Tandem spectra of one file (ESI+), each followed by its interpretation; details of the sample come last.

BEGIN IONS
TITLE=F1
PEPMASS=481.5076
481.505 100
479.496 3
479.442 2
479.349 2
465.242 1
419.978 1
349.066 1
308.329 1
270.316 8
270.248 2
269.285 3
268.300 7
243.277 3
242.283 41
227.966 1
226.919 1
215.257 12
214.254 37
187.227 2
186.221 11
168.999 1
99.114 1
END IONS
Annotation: Likely formula C31H64N2O ([M+H]+, ion C31H65N2O+). (p = 0.85). Eluted at 606 s.
Peak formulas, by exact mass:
  186.221 C12H28N+
  214.254 C14H32N+
  242.283 C16H36N+
  243.277 C15H35N2+
  268.300 C18H38N+
  269.285 C18H37O+
  270.316 C18H40N+
  481.505 precursor
Possible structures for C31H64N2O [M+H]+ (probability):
  21% 1-dodecyl-3-octadecylurea, CCCCCCCCCCCCCCCCCCNC(=O)NCCCCCCCCCCCC
  17% CCCCCCCCCCCCCCCCNC(=O)NCCCCCCCCCCCCCC (in silico)
  62% other

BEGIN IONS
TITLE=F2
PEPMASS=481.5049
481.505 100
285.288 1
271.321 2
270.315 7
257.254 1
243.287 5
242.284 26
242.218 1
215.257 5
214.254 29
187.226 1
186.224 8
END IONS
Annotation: Likely formula C31H64N2O ([M+H]+, ion C31H65N2O+). (p = 0.88). Eluted at 607 s.
Peak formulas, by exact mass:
  214.254 C14H32N+
  242.284 C16H36N+
  270.315 C18H40N+
  481.505 precursor
Possible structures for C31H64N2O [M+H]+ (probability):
  21% 1-dodecyl-3-octadecylurea, CCCCCCCCCCCCCCCCCCNC(=O)NCCCCCCCCCCCC
  17% CCCCCCCCCCCCCCCCNC(=O)NCCCCCCCCCCCCCC (in silico)
  62% other

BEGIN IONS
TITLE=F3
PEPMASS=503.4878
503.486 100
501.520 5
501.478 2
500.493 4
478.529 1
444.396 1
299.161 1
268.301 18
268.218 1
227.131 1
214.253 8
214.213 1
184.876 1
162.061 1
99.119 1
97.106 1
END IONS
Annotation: Likely formula C31H64N2O ([M+Na]+, ion C31H64N2NaO+). Another ion of the same compound would help confirm this. (p = 0.82). Eluted at 609 s.
Peak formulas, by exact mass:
  214.253 C14H32N+
  268.301 C18H38N+
  503.486 precursor

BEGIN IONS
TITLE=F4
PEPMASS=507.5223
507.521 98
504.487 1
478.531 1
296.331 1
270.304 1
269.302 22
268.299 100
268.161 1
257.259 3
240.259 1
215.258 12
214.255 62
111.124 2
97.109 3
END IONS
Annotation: Composition C33H67N2O+; not identified further. A better scan would help confirm this. (p = 0.95). Eluted at 613 s.
Peak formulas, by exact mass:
  268.299 C18H38N+
  507.521 precursor

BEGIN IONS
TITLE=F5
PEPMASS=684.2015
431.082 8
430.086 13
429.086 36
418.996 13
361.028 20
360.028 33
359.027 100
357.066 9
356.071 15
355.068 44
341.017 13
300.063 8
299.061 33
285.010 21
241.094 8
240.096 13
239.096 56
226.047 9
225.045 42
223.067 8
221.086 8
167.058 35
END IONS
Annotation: Reads as siloxane background ion. (p = 0.95). Eluted at 613 s.

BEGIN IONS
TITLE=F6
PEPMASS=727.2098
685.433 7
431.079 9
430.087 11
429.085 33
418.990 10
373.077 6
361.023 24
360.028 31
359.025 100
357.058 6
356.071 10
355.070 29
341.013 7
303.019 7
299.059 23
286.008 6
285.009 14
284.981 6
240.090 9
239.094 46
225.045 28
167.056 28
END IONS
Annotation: Reads as siloxane background ion. (p = 0.95). Eluted at 615 s.

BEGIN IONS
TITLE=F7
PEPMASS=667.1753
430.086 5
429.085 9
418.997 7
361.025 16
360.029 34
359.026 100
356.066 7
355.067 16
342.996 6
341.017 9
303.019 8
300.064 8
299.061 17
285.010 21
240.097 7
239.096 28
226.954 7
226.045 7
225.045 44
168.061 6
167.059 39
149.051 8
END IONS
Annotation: Reads as siloxane background ion. (p = 0.95). Eluted at 616 s.

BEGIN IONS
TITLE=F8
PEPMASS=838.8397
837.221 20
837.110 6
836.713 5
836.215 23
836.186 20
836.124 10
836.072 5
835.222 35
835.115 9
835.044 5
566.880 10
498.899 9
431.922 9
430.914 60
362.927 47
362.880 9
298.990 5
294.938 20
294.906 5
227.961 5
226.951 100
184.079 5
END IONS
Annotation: Probably not a sample metabolite as such: salt cluster ion, C12H8O20F6Na11+. A better scan would help confirm this. (p = 0.88). Eluted at 622 s.

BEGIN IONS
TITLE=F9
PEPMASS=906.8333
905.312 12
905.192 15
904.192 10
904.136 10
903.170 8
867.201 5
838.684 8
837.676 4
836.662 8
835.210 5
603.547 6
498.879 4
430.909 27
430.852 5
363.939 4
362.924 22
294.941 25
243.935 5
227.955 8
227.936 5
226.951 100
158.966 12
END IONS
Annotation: Probably not a sample metabolite as such: salt cluster ion, C13H9O22F6Na12+. A better scan would help confirm this. (p = 0.78). Eluted at 624 s.

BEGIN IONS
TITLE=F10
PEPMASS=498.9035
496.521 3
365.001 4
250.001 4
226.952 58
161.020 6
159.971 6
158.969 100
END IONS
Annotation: Reads as inorganic or metal-containing ion. (p = 0.80). Eluted at 627 s.

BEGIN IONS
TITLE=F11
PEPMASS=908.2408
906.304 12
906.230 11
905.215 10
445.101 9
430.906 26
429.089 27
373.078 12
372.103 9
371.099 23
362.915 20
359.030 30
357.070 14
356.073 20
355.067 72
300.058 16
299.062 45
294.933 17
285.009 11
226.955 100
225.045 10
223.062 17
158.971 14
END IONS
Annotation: Reads as siloxane background ion. (p = 0.95). Eluted at 641 s.

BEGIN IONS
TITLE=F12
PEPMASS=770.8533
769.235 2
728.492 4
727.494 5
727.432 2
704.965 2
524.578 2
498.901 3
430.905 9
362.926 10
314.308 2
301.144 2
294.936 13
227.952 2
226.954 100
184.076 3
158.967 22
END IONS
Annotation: Probably not a sample metabolite as such: salt cluster ion, C11H7O18F6Na10+. (p = 0.90). Eluted at 642 s.

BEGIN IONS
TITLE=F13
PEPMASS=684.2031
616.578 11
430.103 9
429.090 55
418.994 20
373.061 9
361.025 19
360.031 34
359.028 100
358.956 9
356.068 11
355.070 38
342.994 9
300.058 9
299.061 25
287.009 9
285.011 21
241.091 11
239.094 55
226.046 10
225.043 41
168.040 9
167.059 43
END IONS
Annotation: Reads as siloxane background ion. (p = 0.95). Eluted at 646 s.

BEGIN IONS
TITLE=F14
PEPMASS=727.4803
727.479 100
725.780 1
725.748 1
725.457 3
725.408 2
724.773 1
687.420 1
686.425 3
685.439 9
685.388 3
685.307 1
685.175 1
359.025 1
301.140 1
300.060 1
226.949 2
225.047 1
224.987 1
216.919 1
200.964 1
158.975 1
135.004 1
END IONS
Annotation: Precursor loses C3H6 to 685.439. Eluted at 649 s.

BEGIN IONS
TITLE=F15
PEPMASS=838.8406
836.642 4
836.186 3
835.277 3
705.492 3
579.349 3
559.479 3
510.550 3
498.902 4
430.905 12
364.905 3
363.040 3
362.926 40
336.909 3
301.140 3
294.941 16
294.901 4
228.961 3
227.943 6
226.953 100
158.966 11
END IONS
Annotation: Probably not a sample metabolite as such: salt cluster ion, C12H8O20F6Na11+. (p = 0.89). Eluted at 652 s.

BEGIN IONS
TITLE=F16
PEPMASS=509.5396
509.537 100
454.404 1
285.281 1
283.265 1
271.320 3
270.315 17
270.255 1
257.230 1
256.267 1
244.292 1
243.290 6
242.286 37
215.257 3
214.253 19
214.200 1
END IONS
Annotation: Likely formula C33H68N2O ([M+H]+, ion C33H69N2O+). Likely class: Organic carbonic acids and derivatives. (p = 0.88). Eluted at 655 s.
Peak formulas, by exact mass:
  214.253 C14H32N+
  242.286 C16H36N+
  270.315 C18H40N+
  509.537 precursor
Possible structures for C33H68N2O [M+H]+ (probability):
  46% 1-octadecyl-3-tetradecylurea, CCCCCCCCCCCCCCCCCCNC(=O)NCCCCCCCCCCCCCC
  22% 1,3-dihexadecylurea, CCCCCCCCCCCCCCCCNC(=O)NCCCCCCCCCCCCCCCC
  32% other

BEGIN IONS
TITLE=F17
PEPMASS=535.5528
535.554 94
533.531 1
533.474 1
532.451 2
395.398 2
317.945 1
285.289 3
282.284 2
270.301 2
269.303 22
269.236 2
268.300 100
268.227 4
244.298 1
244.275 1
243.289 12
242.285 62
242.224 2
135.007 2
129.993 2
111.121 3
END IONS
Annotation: Tentative formulas, best first: C35H71N2O+ (47% of fragment height). Eluted at 655 s.

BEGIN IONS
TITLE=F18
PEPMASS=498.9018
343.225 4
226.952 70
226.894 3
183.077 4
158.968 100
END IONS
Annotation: Reads as inorganic or metal-containing ion. A better scan would help confirm this. (p = 0.78). Eluted at 660 s.

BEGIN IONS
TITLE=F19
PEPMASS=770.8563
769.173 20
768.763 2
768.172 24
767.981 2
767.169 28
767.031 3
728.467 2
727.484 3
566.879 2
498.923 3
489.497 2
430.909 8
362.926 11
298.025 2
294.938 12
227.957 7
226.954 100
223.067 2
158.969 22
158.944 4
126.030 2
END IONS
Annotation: Probably not a sample metabolite as such: salt cluster ion, C11H7O18F6Na10+. (p = 0.90). Eluted at 668 s.

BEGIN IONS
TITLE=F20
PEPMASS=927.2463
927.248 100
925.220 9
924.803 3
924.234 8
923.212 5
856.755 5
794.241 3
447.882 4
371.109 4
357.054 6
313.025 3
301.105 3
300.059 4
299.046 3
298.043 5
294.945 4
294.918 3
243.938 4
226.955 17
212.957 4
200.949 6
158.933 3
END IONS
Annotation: Reads as siloxane background ion. A better scan would help confirm this. (p = 0.93). Eluted at 672 s.

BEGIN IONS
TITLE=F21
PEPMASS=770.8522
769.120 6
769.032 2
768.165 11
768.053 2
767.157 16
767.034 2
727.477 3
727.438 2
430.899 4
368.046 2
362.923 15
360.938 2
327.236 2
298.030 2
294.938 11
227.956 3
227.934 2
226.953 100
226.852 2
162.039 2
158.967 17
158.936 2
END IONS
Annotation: Probably not a sample metabolite as such: salt cluster ion, C11H7O18F6Na10+. (p = 0.90). Eluted at 673 s.

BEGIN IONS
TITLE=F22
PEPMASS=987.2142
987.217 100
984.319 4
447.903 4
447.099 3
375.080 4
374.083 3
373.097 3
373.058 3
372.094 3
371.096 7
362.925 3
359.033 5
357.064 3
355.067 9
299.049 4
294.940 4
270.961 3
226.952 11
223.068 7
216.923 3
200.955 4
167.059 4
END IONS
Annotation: Reads as siloxane background ion. A better scan would help confirm this. (p = 0.93). Eluted at 681 s.

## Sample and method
Source given for the study: animalia
Mass spectrometer: maXis
Preparation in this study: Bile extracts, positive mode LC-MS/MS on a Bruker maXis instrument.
Method: positive mode LC-MS/MS, maXis
Material: bile
Study: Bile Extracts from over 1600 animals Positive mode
